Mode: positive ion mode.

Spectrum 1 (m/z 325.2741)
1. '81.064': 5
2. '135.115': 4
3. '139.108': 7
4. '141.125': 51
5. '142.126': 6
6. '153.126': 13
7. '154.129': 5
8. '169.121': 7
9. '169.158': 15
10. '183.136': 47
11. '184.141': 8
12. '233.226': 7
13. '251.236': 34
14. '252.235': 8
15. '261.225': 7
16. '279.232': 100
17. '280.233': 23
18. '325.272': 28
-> Tentatively the lipid FA 18:2;O ethyl ester (C20H36O3, [M+H]+). RT 5.4 min.
Annotated peaks: 135.115 = C10H15+; 153.126 = C10H17O+; 169.121 = C10H17O2+; 169.158 = C11H21O+; 183.136 = C11H19O2+; 233.226 = C17H29+ (loss of C3H8O3); 251.236 = C17H31O+ (loss of C3H6O2); 279.232 = C18H31O2+ (loss of C2H6O); 325.272 = C20H37O3+ precursor

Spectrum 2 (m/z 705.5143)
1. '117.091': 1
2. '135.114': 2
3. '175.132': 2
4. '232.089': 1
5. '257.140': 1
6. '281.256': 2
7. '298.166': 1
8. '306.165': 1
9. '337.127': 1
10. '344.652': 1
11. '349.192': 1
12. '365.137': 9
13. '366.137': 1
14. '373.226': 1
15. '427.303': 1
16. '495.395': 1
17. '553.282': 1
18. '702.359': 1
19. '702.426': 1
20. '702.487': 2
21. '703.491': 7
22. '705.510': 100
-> Tentative composition C36H74NaO11+. This ion alone may not settle the call. RT 5.4 min.

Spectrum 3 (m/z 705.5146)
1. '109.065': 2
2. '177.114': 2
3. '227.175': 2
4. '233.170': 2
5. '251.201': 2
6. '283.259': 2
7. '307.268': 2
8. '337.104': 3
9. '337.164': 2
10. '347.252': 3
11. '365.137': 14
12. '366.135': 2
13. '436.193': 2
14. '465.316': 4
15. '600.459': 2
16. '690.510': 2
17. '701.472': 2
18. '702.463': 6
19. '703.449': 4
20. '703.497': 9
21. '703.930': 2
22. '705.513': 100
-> Tentative composition C36H74NaO11+. This ion alone may not settle the call. RT 5.4 min.

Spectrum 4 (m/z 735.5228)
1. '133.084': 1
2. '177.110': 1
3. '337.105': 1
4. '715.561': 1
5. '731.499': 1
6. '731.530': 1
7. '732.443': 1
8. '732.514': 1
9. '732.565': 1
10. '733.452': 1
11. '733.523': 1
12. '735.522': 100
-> Tentative composition C37H76NaO12+. This ion alone may not settle the call. RT 5.4 min.

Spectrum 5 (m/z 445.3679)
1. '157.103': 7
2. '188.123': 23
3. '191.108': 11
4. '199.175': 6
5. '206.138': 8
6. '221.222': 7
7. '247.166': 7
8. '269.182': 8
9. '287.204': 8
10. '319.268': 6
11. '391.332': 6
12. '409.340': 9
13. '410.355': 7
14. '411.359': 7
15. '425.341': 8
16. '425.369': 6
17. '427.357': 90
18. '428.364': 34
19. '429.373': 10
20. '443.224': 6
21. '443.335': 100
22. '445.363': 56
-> Tentative composition C29H49O3+. RT 5.4 min.

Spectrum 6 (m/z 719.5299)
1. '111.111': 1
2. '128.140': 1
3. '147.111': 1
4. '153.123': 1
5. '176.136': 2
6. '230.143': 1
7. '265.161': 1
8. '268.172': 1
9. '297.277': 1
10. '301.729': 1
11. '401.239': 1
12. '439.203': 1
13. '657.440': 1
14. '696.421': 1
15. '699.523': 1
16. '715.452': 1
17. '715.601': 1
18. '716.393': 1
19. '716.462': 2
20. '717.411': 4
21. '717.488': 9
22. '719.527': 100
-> Precursor loses HF to 699.523. Small ions: 147.111 C6H15N2O2+. RT 5.6 min.

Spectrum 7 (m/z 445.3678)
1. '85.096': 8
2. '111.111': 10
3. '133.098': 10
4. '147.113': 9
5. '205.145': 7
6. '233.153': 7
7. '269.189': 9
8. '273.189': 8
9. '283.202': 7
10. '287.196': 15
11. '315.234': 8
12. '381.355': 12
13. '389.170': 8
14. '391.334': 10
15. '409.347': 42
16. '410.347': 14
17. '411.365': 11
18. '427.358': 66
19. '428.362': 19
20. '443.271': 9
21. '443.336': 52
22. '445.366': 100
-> Tentative composition C29H49O3+. RT 5.6 min.

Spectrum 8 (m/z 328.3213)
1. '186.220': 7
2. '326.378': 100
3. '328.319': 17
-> Tentative composition C20H42NO2+. Much of the strong signal is not assigned to this ion. RT 5.6 min.

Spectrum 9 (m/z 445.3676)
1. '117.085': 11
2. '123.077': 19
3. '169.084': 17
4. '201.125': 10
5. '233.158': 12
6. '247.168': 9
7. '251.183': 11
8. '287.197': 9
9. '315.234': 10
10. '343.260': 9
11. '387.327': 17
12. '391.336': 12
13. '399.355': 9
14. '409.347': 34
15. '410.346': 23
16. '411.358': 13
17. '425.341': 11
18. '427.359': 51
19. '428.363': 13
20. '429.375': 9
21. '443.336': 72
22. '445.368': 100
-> Tentative composition C29H49O3+. RT 5.6 min.

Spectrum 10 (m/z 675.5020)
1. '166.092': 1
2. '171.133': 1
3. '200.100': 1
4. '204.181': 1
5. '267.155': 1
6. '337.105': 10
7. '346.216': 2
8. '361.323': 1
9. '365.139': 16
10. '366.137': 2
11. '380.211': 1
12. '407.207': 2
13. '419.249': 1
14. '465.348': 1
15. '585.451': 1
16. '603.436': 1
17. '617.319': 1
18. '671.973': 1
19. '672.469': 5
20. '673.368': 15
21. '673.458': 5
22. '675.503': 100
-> Tentative composition C35H72NaO10+. This ion alone may not settle the call. RT 5.6 min.

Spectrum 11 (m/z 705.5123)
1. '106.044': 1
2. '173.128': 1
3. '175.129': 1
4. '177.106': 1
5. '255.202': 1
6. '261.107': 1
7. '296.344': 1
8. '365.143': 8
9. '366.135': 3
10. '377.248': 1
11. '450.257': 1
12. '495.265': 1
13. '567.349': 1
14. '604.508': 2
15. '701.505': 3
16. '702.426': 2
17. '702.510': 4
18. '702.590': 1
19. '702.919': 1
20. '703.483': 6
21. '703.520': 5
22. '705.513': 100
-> Tentative composition C36H74NaO11+. This ion alone may not settle the call. RT 5.6 min.

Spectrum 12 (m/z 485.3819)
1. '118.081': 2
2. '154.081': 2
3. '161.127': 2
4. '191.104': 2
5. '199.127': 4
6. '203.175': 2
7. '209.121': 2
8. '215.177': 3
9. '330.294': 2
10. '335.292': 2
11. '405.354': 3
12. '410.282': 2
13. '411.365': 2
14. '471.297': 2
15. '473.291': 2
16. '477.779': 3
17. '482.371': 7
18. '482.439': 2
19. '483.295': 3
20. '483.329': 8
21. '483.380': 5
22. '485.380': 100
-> Tentative composition C26H54NaO6+. This ion alone may not settle the call. RT 5.6 min.

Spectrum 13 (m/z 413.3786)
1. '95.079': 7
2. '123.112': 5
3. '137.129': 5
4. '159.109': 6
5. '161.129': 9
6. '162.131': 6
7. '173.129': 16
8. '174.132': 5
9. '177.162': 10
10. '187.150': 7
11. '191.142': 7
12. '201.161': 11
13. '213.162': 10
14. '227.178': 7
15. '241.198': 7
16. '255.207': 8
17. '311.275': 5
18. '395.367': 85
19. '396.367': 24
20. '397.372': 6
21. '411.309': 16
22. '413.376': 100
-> Tentative composition C29H49O+. RT 5.7 min.
Annotated peaks: 177.162 = C13H21+; 191.142 = C13H19O+; 213.162 = C16H21+; 227.178 = C17H23+; 255.207 = C19H27+; 311.275 = C23H35+; 395.367 = C29H47+ (loss of H2O); 413.376 = C29H49O+ precursor

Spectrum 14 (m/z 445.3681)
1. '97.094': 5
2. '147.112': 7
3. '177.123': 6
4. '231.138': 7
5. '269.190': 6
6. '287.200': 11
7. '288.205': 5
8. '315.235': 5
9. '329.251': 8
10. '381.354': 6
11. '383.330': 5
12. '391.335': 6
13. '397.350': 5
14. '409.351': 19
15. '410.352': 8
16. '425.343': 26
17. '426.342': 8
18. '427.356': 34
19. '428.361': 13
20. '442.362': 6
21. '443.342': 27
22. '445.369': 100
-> Tentative composition C29H49O3+. RT 5.7 min.

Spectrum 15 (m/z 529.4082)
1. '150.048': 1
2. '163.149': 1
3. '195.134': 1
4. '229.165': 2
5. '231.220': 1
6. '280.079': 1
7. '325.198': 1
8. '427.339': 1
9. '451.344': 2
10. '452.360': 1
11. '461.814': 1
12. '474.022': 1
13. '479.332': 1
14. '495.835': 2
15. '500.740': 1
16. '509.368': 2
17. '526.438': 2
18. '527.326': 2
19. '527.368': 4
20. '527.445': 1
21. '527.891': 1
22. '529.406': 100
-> Composition C28H58NaO7+; not identified further. This ion alone may not settle the call. RT 5.7 min.

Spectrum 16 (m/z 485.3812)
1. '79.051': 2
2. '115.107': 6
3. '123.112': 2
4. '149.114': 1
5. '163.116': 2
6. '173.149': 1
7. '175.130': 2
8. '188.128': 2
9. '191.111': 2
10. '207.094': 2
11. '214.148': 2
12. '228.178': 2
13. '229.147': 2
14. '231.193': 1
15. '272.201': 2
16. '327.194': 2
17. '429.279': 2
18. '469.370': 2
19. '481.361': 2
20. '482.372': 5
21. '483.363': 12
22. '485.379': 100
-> Composition C26H54NaO6+; not identified further. This ion alone may not settle the call. RT 5.7 min.

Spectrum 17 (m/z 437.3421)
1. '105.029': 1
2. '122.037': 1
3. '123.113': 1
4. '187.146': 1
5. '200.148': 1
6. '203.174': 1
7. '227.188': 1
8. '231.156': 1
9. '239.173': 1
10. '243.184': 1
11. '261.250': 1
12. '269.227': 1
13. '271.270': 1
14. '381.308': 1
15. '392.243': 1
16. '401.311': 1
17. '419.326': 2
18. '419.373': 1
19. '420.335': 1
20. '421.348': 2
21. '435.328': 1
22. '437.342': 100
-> Tentative composition C30H45O2+. A better scan would help confirm this. RT 5.7 min.

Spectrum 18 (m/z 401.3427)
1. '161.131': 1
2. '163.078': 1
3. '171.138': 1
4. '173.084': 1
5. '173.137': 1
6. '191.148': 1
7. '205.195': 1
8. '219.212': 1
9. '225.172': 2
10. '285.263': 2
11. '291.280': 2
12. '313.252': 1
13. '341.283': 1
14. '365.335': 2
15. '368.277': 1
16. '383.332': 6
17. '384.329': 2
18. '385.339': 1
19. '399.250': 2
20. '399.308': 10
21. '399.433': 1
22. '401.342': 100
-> Composition C27H45O2+; not identified further. A better scan would help confirm this. RT 5.8 min.

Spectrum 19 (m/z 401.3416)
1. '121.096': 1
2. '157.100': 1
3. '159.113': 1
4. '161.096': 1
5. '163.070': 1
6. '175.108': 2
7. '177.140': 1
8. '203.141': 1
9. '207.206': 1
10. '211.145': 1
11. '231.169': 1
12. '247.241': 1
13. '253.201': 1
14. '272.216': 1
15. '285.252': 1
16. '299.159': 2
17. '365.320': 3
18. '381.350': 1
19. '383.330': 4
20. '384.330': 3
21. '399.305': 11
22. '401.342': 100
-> Tentative composition C27H45O2+. RT 5.8 min.

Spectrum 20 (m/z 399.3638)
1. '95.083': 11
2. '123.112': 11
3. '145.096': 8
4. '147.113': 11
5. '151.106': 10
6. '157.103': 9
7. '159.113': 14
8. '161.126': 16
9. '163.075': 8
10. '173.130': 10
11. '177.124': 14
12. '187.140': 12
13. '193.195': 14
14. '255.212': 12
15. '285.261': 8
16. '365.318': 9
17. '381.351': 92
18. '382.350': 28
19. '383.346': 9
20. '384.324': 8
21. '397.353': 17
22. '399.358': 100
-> Tentative composition C28H47O+. RT 5.8 min.

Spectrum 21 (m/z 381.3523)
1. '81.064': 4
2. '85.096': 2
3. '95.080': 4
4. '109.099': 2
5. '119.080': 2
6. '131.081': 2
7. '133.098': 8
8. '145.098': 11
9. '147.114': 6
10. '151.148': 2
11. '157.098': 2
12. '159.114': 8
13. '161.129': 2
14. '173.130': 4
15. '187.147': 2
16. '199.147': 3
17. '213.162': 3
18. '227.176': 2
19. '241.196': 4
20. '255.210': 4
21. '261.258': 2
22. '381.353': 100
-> Tentative composition C28H45+. A better scan would help confirm this. RT 5.8 min.

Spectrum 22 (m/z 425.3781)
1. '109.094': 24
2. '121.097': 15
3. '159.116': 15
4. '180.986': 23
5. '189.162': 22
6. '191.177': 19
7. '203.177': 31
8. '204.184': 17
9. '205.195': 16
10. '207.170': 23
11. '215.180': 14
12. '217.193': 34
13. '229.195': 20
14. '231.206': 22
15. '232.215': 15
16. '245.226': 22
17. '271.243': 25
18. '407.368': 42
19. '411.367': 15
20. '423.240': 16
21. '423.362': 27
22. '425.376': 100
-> Composition C30H49O+; not identified further. RT 5.8 min.

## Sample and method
Source: Homo sapiens
MS platform: maXis
Study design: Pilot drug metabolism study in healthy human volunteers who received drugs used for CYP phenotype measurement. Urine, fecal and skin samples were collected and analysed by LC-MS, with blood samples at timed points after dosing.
Material: skin
Clinical group: healthy
Study: DrugMetabolism
Accession: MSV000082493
